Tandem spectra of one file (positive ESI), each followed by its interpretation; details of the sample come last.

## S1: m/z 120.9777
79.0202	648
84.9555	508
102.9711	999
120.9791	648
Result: Likely inorganic or metal-containing ion. A better scan would help confirm this. Confidence 0.76. It comes off at 0.9 min.

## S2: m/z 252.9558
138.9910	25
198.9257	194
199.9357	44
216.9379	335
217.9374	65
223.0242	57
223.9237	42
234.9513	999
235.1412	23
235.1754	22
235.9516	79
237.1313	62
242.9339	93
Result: Likely inorganic or metal-containing ion. Confidence 0.80. It comes off at 0.9 min.

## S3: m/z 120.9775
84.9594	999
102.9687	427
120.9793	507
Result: Likely inorganic or metal-containing ion. A better scan would help confirm this. Confidence 0.73. It comes off at 0.9 min.

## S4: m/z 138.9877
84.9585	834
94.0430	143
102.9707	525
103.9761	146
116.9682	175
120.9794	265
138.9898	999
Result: Best ion formula, uncertain: C3H7O2S2+. A better scan would help confirm this. It comes off at 0.9 min.

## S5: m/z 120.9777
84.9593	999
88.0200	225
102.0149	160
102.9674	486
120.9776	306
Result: Likely inorganic or metal-containing ion. A better scan would help confirm this. Confidence 0.75. It comes off at 0.9 min.

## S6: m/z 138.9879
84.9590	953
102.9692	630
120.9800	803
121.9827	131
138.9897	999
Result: Best ion formula, uncertain: C3H7O2S2+. A better scan would help confirm this. It comes off at 1.0 min.

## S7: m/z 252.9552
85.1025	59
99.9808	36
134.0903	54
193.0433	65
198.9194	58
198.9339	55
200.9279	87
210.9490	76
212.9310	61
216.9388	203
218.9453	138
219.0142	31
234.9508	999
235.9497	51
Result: Likely inorganic or metal-containing ion. Confidence 0.80. It comes off at 1.0 min.

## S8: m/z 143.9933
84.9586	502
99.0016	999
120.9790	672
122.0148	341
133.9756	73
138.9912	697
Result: Likely inorganic or metal-containing ion. A better scan would help confirm this. Confidence 0.61. It comes off at 1.0 min.

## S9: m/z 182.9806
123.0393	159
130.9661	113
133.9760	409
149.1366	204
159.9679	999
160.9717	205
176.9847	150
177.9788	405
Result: Likely inorganic or metal-containing ion. A better scan would help confirm this. Confidence 0.77. It comes off at 1.0 min.

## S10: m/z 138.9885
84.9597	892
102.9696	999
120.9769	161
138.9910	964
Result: Likely inorganic or metal-containing ion. Confidence 0.80. It comes off at 1.1 min.

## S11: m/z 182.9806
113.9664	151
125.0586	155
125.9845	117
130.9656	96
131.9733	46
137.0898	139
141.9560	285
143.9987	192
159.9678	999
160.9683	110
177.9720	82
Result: Likely inorganic or metal-containing ion. Confidence 0.80. It comes off at 1.1 min.

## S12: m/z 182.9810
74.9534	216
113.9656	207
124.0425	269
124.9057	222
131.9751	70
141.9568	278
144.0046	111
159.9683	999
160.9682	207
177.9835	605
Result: Likely inorganic or metal-containing ion. A better scan would help confirm this. Confidence 0.52. It comes off at 1.3 min.

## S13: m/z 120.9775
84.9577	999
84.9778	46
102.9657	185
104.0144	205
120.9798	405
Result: Likely inorganic or metal-containing ion. Confidence 0.80. It comes off at 1.5 min.

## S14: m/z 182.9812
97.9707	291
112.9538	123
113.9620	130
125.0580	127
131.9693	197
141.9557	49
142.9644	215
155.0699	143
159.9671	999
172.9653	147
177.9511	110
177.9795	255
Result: Likely inorganic or metal-containing ion. Confidence 0.80. It comes off at 1.5 min.

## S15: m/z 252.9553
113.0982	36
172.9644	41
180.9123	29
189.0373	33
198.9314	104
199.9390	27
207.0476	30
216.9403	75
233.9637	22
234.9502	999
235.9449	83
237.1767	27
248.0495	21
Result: Likely inorganic or metal-containing ion. Confidence 0.80. It comes off at 1.5 min.

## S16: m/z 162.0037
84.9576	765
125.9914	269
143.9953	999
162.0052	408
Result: Likely inorganic or metal-containing ion. A better scan would help confirm this. Confidence 0.62. It comes off at 1.5 min.

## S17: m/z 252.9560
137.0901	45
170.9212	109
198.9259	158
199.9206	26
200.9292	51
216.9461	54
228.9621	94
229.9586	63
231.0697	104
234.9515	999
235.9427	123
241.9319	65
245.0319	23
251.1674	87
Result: Likely inorganic or metal-containing ion. Confidence 0.80. It comes off at 1.5 min.

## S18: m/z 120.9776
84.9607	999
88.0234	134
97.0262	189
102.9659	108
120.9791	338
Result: Likely inorganic or metal-containing ion. Confidence 0.80. It comes off at 1.5 min.

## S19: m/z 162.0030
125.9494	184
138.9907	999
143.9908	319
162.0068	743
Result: Likely inorganic or metal-containing ion. A better scan would help confirm this. Confidence 0.61. It comes off at 1.8 min.

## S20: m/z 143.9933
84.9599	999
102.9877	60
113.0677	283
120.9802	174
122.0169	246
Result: Likely inorganic or metal-containing ion. A better scan would help confirm this. Confidence 0.66. It comes off at 1.9 min.

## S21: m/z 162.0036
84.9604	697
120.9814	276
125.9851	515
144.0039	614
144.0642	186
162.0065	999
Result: Likely inorganic or metal-containing ion. A better scan would help confirm this. Confidence 0.68. It comes off at 1.9 min.

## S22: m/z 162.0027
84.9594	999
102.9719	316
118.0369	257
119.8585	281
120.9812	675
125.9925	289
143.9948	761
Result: Likely inorganic or metal-containing ion. Confidence 0.80. It comes off at 2.0 min.

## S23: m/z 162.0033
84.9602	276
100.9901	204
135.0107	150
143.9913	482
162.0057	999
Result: Likely inorganic or metal-containing ion. A better scan would help confirm this. Confidence 0.78. It comes off at 2.0 min.

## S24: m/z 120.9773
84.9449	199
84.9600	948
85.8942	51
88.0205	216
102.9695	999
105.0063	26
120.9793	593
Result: Likely inorganic or metal-containing ion. Confidence 0.80. It comes off at 2.1 min.

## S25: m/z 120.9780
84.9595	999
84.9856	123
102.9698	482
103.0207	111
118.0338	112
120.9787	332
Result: Likely inorganic or metal-containing ion. A better scan would help confirm this. Confidence 0.78. It comes off at 2.1 min.

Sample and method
Mass spectrometer: maXis
Method: C18 reverse phase, ESI positive, maXis
Run type: blank
Study: Shiseido skin samples
Repository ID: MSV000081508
